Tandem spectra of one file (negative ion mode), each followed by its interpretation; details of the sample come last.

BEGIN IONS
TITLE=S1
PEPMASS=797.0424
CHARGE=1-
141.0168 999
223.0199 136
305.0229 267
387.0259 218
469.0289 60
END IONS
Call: Reads as salt cluster ion (C20H30O20Na9-). Observed at 10.5 min. Collision energy 35.

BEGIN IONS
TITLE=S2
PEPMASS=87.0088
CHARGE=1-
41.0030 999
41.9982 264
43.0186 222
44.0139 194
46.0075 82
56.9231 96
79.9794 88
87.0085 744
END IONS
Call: Precursor loses CO2 to 43.0186, CH2O2 to 41.0030. Fragments with one fitting formula: 43.0186 C2H3O-, 41.0030 C2HO-. Observed at 2.0 min. Collision energy 35.

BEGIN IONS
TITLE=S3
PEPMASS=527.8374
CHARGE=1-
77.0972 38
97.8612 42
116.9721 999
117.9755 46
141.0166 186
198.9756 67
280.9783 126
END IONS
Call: Reads as inorganic or metal-containing ion. Observed at 10.5 min. Collision energy 35.

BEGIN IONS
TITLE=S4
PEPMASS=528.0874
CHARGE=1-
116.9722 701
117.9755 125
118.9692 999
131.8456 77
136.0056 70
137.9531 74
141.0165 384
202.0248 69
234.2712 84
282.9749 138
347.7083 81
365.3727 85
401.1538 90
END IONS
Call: Reads as inorganic or metal-containing ion. Observed at 10.5 min. Collision energy 35.

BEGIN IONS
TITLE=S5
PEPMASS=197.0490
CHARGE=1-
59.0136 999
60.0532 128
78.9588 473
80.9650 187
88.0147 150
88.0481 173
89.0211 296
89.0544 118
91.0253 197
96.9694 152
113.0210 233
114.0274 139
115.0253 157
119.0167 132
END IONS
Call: Fragments with one fitting formula: 59.0136 C2H3O2-. Observed at 13.2 min. Collision energy 35.

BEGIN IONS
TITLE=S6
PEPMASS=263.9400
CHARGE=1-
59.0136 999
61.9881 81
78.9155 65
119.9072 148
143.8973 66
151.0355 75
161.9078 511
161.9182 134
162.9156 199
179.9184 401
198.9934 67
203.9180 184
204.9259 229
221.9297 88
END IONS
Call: Reads as inorganic or metal-containing ion. The spectrum may be mixed. Observed at 2.1 min. Collision energy 35.

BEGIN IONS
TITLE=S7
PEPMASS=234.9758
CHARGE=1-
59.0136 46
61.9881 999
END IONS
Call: Ranked ion formulas (unconfirmed): C6H4ClN2O6- (score 0.10, explains 86%). Observed at 10.2 min. Collision energy 35.

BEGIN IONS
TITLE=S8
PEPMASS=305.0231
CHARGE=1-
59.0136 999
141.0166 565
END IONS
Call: Reads as salt cluster ion (C8H12O8Na3-). Observed at 11.4 min. Collision energy 35.

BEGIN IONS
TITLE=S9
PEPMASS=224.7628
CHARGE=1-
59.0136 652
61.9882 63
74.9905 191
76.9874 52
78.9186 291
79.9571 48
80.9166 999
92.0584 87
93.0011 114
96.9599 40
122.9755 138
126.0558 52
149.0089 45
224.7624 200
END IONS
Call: Not annotated. Observed at 3.2 min. Collision energy 35.

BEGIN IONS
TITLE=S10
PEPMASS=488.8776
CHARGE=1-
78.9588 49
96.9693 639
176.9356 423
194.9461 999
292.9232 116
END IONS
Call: Reads as inorganic or metal-containing ion. Observed at 12.4 min. Collision energy 35.

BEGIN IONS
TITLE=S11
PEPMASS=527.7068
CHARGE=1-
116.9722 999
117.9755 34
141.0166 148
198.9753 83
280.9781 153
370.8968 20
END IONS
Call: Reads as inorganic or metal-containing ion. Observed at 10.5 min. Collision energy 35.

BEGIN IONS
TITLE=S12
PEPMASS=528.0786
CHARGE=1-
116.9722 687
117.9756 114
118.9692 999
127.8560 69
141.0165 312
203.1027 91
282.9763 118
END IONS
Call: Reads as inorganic or metal-containing ion. Observed at 10.5 min. Collision energy 35.

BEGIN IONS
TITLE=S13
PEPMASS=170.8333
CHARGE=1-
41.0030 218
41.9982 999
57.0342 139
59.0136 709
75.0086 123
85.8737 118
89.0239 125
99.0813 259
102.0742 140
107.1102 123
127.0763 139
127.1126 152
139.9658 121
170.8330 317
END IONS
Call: Unassigned. The spectrum may be mixed. Observed at 7.8 min. Collision energy 35.

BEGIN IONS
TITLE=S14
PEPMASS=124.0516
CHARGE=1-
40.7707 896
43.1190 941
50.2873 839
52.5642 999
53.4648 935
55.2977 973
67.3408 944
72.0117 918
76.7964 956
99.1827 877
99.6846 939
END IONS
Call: Tentative composition C5H6N3O-. This ion alone may not settle the call. Much of the strong signal is not assigned to this ion. The spectrum may be mixed. Observed at 15.4 min. Collision energy 35.

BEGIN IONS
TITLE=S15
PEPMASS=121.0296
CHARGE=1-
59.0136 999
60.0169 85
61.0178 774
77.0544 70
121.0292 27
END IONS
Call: Likely formula C7H6O2 ([M-H]-, ion C7H5O2-). Observed at 13.3 min. Collision energy 35.

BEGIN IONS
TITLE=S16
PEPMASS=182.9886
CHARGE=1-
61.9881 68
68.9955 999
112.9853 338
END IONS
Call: The ion is C3HF6O2-. Observed at 9.5 min. Collision energy 35.
Peaks: 68.9955 CF3-; 112.9853 C2F3O2- (loss of CHF3)

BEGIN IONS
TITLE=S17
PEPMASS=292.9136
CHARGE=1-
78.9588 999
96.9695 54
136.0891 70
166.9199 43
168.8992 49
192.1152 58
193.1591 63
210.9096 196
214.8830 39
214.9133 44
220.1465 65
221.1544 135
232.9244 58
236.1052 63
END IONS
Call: Reads as inorganic or metal-containing ion. The spectrum may be mixed. Observed at 14.3 min. Collision energy 35.

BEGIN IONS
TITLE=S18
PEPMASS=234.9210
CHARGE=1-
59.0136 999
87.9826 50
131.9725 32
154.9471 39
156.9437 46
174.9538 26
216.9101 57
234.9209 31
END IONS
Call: Reads as inorganic or metal-containing ion. The spectrum may be mixed. Observed at 12.1 min. Collision energy 35.

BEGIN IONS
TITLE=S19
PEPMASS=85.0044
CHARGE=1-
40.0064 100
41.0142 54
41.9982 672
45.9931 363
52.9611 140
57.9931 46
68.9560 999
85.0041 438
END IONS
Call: The ion is C2HN2O2-. Observed at 1.3 min. Collision energy 35.

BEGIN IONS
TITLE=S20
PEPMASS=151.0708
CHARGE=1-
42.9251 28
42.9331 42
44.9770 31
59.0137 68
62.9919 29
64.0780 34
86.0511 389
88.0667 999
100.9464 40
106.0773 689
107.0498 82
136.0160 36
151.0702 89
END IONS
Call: Fragments with one fitting formula: 59.0137 C2H3O2-. Observed at 10.3 min. Collision energy 35.

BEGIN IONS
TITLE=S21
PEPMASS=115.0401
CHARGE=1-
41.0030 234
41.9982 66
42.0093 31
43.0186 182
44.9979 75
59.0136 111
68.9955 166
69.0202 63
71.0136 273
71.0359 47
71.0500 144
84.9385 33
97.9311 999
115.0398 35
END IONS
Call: The ion is C5H7O3-. The spectrum may be mixed. Observed at 0.2 min. Collision energy 35.

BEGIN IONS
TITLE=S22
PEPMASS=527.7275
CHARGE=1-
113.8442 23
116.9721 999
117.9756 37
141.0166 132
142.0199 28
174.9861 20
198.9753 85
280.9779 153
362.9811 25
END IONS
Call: Reads as inorganic or metal-containing ion. Observed at 10.5 min. Collision energy 35.

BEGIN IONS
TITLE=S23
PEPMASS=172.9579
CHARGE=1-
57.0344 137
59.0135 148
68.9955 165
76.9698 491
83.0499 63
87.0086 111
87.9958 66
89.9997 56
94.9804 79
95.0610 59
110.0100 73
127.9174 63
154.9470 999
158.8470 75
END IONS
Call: Reads as inorganic or metal-containing ion. The spectrum may be mixed. Observed at 7.8 min. Collision energy 35.

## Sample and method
Sample origin: Homo sapiens
MS platform: Thermo Orbitrap Fusion Lumos Tribrid
Preparation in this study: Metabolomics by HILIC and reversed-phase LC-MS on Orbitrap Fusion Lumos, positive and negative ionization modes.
Run details: health: leukemia, short-term responder to CD19 CAR T therapy; material: CAR-T cells; treatment: untreated control; method: HILIC negative mode; outcome: Short term responders
Title: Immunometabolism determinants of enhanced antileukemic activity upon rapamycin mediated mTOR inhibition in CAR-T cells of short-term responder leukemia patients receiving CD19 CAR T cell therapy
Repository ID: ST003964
